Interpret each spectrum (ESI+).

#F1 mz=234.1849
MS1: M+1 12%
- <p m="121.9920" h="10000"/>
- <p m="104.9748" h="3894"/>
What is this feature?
Best ion formula, uncertain: C15H24NO+. A better scan would help confirm this. Much of the strong signal is not assigned to this ion. Eluted at 80.5 min. Energy setting: 35.

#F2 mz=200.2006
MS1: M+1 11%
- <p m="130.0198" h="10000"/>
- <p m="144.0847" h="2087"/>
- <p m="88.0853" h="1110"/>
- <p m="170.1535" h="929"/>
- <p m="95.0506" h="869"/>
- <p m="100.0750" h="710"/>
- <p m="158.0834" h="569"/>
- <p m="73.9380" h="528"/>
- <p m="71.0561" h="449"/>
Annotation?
Best ion formula, uncertain: C12H26NO+. A better scan would help confirm this. Much of the strong signal is not assigned to this ion. Eluted at 80.9 min. Energy setting: 35.

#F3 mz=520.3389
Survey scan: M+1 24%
- <p m="184.0368" h="10000"/> C4H11NO5P+
- <p m="502.4016" h="6387"/>
Annotation?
Best ion formula, uncertain: C26H51NO7P+. A better scan would help confirm this. Eluted at 81.2 min. Energy setting: 35.

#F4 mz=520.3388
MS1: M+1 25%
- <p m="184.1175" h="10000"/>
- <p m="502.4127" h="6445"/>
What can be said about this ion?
Best ion formula, uncertain: C26H51NO7P+. A better scan would help confirm this. Much of the strong signal is not assigned to this ion. Eluted at 81.2 min. Energy setting: 35.

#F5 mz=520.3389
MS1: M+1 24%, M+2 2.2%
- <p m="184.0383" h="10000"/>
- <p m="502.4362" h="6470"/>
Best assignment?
Best ion formula, uncertain: C26H51NO7P+. A better scan would help confirm this. Eluted at 81.2 min. Energy setting: 35.

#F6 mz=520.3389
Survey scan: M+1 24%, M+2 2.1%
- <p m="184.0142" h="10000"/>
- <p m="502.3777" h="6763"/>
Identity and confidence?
Best ion formula, uncertain: C26H51NO7P+. A better scan would help confirm this. Eluted at 81.3 min. Energy setting: 35.

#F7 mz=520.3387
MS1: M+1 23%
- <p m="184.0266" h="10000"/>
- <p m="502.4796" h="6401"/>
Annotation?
Best ion formula, uncertain: C26H51NO7P+. A better scan would help confirm this. Eluted at 81.3 min. Energy setting: 35.

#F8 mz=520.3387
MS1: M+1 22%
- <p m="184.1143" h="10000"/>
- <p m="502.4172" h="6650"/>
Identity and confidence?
Best ion formula, uncertain: C26H51NO7P+. A better scan would help confirm this. Much of the strong signal is not assigned to this ion. Eluted at 81.3 min. Energy setting: 35.

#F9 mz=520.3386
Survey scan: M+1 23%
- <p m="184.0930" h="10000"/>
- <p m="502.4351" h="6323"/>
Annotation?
Best ion formula, uncertain: C26H51NO7P+. A better scan would help confirm this. Eluted at 81.3 min. Energy setting: 35.

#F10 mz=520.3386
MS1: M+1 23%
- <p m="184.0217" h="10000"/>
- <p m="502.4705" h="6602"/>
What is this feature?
Best ion formula, uncertain: C26H51NO7P+. A better scan would help confirm this. Much of the strong signal is not assigned to this ion. Eluted at 81.4 min. Energy setting: 35.

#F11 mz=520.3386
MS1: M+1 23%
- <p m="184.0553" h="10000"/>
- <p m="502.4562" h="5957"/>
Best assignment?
Best ion formula, uncertain: C26H51NO7P+. A better scan would help confirm this. Much of the strong signal is not assigned to this ion. Eluted at 81.4 min. Energy setting: 35.

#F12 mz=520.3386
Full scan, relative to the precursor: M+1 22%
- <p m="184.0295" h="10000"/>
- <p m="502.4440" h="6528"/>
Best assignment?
Best ion formula, uncertain: C26H51NO7P+. A better scan would help confirm this. Eluted at 81.4 min. Energy setting: 35.

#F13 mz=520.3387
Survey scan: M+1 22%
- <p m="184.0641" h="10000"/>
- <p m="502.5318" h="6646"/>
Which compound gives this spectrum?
Best ion formula, uncertain: C26H51NO7P+. A better scan would help confirm this. Eluted at 81.5 min. Energy setting: 35.

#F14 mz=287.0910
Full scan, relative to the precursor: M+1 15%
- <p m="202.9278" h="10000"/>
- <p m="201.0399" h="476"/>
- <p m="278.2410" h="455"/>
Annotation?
Ion formula C16H15O5+; adduct and structure open. A better scan would help confirm this. Much of the strong signal is not assigned to this ion. Eluted at 81.5 min. Energy setting: 35.

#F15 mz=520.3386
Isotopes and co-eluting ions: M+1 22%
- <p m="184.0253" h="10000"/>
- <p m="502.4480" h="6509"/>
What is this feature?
Best ion formula, uncertain: C26H51NO7P+. A better scan would help confirm this. Eluted at 81.5 min. Energy setting: 35.

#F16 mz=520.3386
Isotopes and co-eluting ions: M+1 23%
- <p m="183.9930" h="10000"/> C7H5O4P+•
- <p m="502.4485" h="6309"/>
What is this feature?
Best ion formula, uncertain: C26H51NO7P+. A better scan would help confirm this. Eluted at 81.5 min. Energy setting: 35.

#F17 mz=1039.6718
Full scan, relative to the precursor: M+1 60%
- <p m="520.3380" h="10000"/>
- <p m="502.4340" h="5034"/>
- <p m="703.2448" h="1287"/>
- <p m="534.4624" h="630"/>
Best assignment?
Best ion formula, uncertain: C52H101N2O14P2+. This ion alone may not settle the call. Much of the strong signal is not assigned to this ion. Eluted at 81.5 min. Energy setting: 35.

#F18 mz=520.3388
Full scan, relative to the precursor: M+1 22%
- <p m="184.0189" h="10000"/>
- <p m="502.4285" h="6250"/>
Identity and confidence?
Best ion formula, uncertain: C26H51NO7P+. A better scan would help confirm this. Much of the strong signal is not assigned to this ion. Eluted at 81.5 min. Energy setting: 35.

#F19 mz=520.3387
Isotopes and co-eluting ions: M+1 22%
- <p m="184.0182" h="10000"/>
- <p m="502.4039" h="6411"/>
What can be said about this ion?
Best ion formula, uncertain: C26H51NO7P+. A better scan would help confirm this. Much of the strong signal is not assigned to this ion. Eluted at 81.6 min. Energy setting: 35.

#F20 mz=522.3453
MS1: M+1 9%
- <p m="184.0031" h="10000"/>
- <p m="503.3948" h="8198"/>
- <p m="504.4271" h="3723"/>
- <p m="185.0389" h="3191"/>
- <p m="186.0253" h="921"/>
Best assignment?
Best ion formula, uncertain: C26H51NO7P+. The selected precursor is its M+2 isotope peak. Eluted at 81.6 min. Energy setting: 35.

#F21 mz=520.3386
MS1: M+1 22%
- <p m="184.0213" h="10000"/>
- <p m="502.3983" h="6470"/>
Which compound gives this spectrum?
Best ion formula, uncertain: C26H51NO7P+. A better scan would help confirm this. Much of the strong signal is not assigned to this ion. Eluted at 81.6 min. Energy setting: 35.

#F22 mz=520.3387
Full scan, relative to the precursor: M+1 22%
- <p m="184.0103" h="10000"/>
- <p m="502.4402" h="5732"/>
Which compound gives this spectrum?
Best ion formula, uncertain: C26H51NO7P+. A better scan would help confirm this. Much of the strong signal is not assigned to this ion. Eluted at 81.6 min. Energy setting: 35.

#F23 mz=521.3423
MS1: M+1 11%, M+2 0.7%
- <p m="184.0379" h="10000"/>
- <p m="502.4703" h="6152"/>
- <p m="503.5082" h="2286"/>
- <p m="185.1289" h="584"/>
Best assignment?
Tentatively the lipid LPC 18:2 (C26H50NO7P, [M+H]+). The selected precursor is its M+1 isotope peak. Eluted at 81.6 min. Energy setting: 35.

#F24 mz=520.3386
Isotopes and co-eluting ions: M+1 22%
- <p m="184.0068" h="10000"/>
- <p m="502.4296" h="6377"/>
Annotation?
Best ion formula, uncertain: C26H51NO7P+. A better scan would help confirm this. Eluted at 81.6 min. Energy setting: 35.

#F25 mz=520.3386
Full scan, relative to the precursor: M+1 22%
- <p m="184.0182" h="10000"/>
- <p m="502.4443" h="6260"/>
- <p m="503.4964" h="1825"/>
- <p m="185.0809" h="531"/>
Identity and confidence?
Best ion formula, uncertain: C26H51NO7P+. A better scan would help confirm this. Much of the strong signal is not assigned to this ion. Eluted at 81.6 min. Energy setting: 35.

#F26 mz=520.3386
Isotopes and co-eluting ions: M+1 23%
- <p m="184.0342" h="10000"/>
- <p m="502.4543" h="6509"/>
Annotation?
Best ion formula, uncertain: C26H51NO7P+. A better scan would help confirm this. Much of the strong signal is not assigned to this ion. Eluted at 81.7 min. Energy setting: 35.

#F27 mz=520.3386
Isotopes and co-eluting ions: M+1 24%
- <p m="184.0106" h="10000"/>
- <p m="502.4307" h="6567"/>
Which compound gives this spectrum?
Best ion formula, uncertain: C26H51NO7P+. A better scan would help confirm this. Much of the strong signal is not assigned to this ion. Eluted at 81.7 min. Energy setting: 35.

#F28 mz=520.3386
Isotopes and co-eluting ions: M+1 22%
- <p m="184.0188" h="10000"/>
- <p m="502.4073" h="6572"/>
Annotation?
Best ion formula, uncertain: C26H51NO7P+. A better scan would help confirm this. Much of the strong signal is not assigned to this ion. Eluted at 81.7 min. Energy setting: 35.

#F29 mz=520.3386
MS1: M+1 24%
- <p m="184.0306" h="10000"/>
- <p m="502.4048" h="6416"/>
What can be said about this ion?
Tentatively the lipid LPC 18:2 (C26H50NO7P, [M+H]+). A better scan would help confirm this. Eluted at 81.7 min. Energy setting: 35.

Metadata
Listed for the study as a whole: Petroselinum crispum, blank sample
Mass spectrometer: LTQ-FT (Thermo Fisher Scientific)
Sample: organism: Petroselinum crispum; cultivar: Paramount; tissue: shoot; treatment: cultivation shelf grown, 34S labeled
Data set: LC-MS analysis of parsley
